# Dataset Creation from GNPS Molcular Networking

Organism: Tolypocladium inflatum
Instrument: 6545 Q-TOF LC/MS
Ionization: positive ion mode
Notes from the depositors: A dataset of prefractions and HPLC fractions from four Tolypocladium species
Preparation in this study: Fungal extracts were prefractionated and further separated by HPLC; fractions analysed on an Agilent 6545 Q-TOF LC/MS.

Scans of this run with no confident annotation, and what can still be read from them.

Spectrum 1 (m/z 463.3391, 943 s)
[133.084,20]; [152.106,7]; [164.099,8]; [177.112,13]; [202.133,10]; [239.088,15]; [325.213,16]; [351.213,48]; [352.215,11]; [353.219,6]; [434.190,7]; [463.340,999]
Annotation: Best ion formula, uncertain: C26H48NaO5+. This ion alone may not settle the call.

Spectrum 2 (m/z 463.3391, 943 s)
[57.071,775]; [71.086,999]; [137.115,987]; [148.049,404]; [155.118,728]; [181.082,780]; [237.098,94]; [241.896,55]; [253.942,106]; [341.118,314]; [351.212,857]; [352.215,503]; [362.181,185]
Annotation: Best ion formula, uncertain: C26H48NaO5+. This ion alone may not settle the call.

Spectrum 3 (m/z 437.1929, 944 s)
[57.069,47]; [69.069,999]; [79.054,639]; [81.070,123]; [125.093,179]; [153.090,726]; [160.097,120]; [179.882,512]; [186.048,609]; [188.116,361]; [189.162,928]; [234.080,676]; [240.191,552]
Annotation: Best ion formula, uncertain: C24H30NaO6+. A better scan would help confirm this.

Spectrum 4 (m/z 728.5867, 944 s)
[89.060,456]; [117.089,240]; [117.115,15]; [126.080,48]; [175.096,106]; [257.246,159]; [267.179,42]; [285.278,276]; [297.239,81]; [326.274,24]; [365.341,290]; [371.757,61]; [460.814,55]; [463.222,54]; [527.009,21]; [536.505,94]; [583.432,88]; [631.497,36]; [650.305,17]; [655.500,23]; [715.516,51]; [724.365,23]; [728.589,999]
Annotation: Best ion formula, uncertain: C38H82NO11+. A better scan would help confirm this. Estimated probability 0.72.
Fragment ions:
  175.096: C8H15O4+
  267.179: C12H27O6+
  285.278: C18H37O2+
  365.341: C24H45O2+
  655.500: C34H71O11+
  728.589: C38H82NO11+ precursor
Ranked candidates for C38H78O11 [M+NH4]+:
  CCCCCCCCCCCCCCCCCCOCCOCCOCCOCCOCCOCCOCCOCCOCCOCCO (28%)
  something else (72%)

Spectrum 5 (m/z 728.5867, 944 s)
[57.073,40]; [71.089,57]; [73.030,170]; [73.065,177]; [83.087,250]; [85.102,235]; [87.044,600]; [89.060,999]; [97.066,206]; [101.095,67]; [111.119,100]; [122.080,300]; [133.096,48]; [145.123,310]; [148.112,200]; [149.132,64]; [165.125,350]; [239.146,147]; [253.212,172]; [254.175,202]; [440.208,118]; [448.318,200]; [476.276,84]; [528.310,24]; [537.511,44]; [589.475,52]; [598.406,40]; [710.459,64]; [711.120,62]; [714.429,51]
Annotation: Best ion formula, uncertain: C38H82NO11+. Likely class: Organooxygen compounds. Estimated probability 0.74.
Fragment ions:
  73.065: C4H9O+
  85.102: C6H13+
  87.044: C4H7O2+
  101.095: C6H13O+
  145.123: C8H17O2+
  149.132: C11H17+
  254.175: C14H24NO3+

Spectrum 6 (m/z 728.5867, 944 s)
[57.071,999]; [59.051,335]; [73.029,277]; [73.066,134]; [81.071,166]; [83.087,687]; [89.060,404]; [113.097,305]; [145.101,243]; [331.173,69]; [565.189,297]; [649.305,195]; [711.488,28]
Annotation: Ion C38H82NO11+, likely [M+NH4]+ of C38H78O11; structure open.

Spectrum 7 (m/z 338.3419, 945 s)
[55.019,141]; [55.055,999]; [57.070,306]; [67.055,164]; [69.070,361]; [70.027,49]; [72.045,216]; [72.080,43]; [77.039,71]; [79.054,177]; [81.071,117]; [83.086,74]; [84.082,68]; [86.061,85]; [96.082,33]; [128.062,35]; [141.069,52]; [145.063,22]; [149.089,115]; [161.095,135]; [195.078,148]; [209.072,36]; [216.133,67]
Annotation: Ion C22H44NO+, likely [M+H]+ of C22H43NO; structure open. Likely class: Fatty Acyls. Estimated probability 0.95.
Fragment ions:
  55.019: C3H3O+
  55.055: C4H7+
  57.070: C4H9+
  67.055: C5H7+
  69.070: C5H9+
  72.045: C3H6NO+
  72.080: C4H10N+
  77.039: C6H5+
  79.054: C6H7+
  81.071: C6H9+
  83.086: C6H11+
  86.061: C4H8NO+

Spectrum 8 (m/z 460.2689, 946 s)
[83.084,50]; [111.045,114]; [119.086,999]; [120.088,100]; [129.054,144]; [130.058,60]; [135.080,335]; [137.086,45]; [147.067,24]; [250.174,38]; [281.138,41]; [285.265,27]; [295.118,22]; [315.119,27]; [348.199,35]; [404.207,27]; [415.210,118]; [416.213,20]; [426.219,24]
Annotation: Best ion formula, uncertain: C26H38NO6+. A better scan would help confirm this. Estimated probability 0.80.
Fragment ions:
  119.086: C9H11+
  129.054: C6H9O3+
  135.080: C9H11O+
  281.138: C15H21O5+

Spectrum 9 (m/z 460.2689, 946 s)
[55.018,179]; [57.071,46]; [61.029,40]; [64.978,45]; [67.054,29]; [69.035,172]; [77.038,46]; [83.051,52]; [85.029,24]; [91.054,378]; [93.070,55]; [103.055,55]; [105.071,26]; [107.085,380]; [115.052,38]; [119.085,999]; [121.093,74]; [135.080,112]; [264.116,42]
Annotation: Best ion formula, uncertain: C26H38NO6+. A better scan would help confirm this. Estimated probability 0.71.
Fragment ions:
  55.018: C3H3O+
  77.038: C6H5+
  91.054: C7H7+
  93.070: C7H9+
  107.085: C8H11+
  119.085: C9H11+
  135.080: C9H11O+

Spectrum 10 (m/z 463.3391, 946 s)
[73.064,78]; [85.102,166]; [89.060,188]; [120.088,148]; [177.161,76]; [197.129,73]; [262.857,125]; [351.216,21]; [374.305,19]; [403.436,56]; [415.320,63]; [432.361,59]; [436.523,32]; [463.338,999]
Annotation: Best ion formula, uncertain: C26H48NaO5+. This ion alone may not settle the call.

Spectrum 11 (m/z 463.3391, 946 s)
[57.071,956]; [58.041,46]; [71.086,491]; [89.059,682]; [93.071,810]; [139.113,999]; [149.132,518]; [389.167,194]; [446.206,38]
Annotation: Best ion formula, uncertain: C26H48NaO5+. This ion alone may not settle the call.

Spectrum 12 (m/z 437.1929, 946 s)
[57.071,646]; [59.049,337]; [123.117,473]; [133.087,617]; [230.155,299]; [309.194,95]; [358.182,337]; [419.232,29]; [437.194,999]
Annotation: Best ion formula, uncertain: C24H30NaO6+. A better scan would help confirm this. Estimated probability 0.80.
Fragment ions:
  57.071: C4H9+
  59.049: C3H7O+
  123.117: C9H15+
  437.194: C24H30NaO6+ precursor
Ranked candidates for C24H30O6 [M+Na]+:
  Dimethyldibenzylidene sorbitol, Cc1ccc(C2OC3COC(c4ccc(C)c(C)c4)OC3C(C(O)CO)O2)cc1C (32%)
  CCc1ccc(C2OC3COC(c4ccc(CC)cc4)OC3C(C(O)CO)O2)cc1 (3%)
  something else (65%)

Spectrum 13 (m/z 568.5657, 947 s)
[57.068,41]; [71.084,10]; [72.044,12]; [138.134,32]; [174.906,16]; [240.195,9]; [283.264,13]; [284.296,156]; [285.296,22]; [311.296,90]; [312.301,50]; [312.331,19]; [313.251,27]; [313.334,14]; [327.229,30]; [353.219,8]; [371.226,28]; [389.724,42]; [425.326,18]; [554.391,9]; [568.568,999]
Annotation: Best ion formula, uncertain: C36H74NO3+.

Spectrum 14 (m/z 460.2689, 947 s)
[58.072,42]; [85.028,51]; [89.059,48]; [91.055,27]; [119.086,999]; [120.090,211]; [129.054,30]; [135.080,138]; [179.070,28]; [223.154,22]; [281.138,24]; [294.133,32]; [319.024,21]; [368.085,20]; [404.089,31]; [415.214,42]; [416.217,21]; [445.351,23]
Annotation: Best ion formula, uncertain: C26H38NO6+. A better scan would help confirm this. Estimated probability 0.80.
Fragment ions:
  85.028: C4H5O2+
  119.086: C9H11+
  135.080: C9H11O+

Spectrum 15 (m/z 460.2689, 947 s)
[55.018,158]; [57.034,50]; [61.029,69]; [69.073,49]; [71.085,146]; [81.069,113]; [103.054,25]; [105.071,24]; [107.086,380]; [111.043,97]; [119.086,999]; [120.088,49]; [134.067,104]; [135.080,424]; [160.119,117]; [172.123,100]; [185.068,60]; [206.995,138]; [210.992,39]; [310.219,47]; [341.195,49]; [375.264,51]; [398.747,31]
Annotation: Best ion formula, uncertain: C26H38NO6+. A better scan would help confirm this. Estimated probability 0.80.
Fragment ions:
  55.018: C3H3O+
  57.034: C3H5O+
  61.029: C2H5O2+
  71.085: C5H11+
  81.069: C6H9+
  107.086: C8H11+
  119.086: C9H11+
  135.080: C9H11O+
  341.195: C18H29O6+

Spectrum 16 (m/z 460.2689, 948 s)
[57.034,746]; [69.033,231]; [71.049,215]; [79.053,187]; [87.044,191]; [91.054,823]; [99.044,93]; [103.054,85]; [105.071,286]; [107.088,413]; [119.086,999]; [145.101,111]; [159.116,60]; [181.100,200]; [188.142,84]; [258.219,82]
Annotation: Best ion formula, uncertain: C26H38NO6+. A better scan would help confirm this. Estimated probability 0.80.
Fragment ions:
  57.034: C3H5O+
  69.033: C4H5O+
  71.049: C4H7O+
  79.053: C6H7+
  87.044: C4H7O2+
  91.054: C7H7+
  99.044: C5H7O2+
  103.054: C8H7+
  119.086: C9H11+
  145.101: C11H13+
  159.116: C12H15+
  181.100: C14H13+
